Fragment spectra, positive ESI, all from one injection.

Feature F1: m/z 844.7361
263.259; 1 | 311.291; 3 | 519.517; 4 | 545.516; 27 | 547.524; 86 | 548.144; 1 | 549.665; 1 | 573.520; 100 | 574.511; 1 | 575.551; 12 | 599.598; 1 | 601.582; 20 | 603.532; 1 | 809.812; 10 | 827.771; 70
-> Best ion formula, uncertain: C53H98NO6+. A better scan would help confirm this. Some main peaks are unassigned, so the spectrum may be mixed. Eluted at 26.6 min.

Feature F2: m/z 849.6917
541.499; 3 | 543.547; 2 | 545.511; 3 | 547.508; 8 | 567.490; 26 | 568.531; 2 | 569.493; 78 = C38H65O3+ | 570.493; 5 | 573.516; 9 | 575.597; 1 | 595.493; 100 | 596.471; 8 | 597.482; 10 | 598.576; 1 | 601.534; 3 | 621.573; 4 | 623.539; 17 | 624.529; 1
-> Best ion formula, uncertain: C53H94NaO6+. Eluted at 26.6 min.

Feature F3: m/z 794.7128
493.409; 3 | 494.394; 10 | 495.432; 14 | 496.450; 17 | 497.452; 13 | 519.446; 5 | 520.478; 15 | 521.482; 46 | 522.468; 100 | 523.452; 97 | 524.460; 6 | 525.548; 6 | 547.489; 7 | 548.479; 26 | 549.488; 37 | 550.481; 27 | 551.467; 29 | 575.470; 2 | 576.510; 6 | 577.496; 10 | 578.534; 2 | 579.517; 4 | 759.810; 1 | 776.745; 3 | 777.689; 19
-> Best ion formula, uncertain: C49H94NO6+. The selected precursor is its M+2 isotope peak. Eluted at 26.6 min.

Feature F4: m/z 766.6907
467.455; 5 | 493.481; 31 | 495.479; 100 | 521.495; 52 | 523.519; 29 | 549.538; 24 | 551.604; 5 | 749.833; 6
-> Best ion formula, uncertain: C47H92NO6+. A better scan would help confirm this. Eluted at 26.6 min.

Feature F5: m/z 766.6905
467.485; 17 | 493.542; 34 | 495.501; 67 | 521.529; 100 = C35H69O2+ | 523.499; 11 | 549.544; 45 | 749.719; 10
-> Composition C47H92NO6+; not identified further. A better scan would help confirm this. Eluted at 26.4 min.

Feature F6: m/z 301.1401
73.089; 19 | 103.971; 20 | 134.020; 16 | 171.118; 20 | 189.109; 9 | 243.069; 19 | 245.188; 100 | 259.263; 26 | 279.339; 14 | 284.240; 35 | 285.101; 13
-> Best ion formula, uncertain: C16H22NaO4+. A better scan would help confirm this. Eluted at 26.4 min.

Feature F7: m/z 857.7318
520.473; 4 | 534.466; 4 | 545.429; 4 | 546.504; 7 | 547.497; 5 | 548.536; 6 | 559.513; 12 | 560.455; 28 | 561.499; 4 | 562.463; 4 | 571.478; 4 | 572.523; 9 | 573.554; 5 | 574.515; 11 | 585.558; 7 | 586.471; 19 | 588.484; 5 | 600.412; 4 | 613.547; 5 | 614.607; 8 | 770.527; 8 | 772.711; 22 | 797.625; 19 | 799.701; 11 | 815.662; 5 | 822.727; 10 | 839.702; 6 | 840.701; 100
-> Best ion formula, uncertain: C53H97N2O6+. This ion alone may not settle the call. Eluted at 26.4 min.

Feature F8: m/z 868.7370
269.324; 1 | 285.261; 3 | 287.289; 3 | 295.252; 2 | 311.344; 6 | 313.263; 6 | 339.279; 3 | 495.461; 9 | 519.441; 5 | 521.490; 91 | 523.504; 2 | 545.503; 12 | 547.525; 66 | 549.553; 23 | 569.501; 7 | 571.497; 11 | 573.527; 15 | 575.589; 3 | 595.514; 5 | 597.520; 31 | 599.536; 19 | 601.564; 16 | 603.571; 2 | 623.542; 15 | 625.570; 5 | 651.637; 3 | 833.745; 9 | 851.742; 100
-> Best ion formula, uncertain: C55H98NO6+. Eluted at 26.5 min.

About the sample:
Organism or sample type: Homo sapiens
Acquired on: LTQ Orbitrap Velos
Sample metadata: time: 48 h post infection; method: positive ion mode lipidomics, LC-MS/MS; material: cultured cells (lipid extract); strain: Huh7 cell line; treatment: mock infection
Dataset: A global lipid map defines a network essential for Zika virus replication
Keywords: lipidomics, Zika virus
